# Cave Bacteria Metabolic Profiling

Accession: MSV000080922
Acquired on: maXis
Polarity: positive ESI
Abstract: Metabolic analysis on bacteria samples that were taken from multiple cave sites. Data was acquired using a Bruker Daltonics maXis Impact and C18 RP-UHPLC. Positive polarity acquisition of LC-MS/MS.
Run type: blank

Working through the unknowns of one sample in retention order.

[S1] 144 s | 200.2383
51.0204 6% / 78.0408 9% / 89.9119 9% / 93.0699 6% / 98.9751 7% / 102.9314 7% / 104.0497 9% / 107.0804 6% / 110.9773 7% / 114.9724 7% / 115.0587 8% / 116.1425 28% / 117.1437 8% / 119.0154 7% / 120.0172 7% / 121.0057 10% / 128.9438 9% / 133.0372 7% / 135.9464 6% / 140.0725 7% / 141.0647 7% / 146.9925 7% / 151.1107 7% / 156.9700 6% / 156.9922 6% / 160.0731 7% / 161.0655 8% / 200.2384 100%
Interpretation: Low-mass fragments fit 116.1425 C7H18N+.

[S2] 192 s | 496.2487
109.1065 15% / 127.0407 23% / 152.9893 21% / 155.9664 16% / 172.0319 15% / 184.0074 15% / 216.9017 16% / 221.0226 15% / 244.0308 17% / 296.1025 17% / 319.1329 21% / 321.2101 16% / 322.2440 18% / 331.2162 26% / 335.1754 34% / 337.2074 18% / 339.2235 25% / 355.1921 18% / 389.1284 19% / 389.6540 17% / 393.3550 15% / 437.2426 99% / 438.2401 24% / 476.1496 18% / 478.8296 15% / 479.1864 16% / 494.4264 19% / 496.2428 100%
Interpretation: Ranked ion formulas (unconfirmed): C23H40NNaO7P+ (score 0.11, explains 78%).

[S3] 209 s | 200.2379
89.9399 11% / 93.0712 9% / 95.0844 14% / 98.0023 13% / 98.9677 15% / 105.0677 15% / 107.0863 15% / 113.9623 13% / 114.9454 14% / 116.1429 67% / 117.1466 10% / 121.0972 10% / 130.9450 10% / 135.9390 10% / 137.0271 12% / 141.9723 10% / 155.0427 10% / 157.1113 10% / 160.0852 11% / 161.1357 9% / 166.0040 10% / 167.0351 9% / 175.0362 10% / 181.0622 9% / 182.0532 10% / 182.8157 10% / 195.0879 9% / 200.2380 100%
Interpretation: Best ion formula, uncertain: C13H30N+. This scan alone may not settle the call.
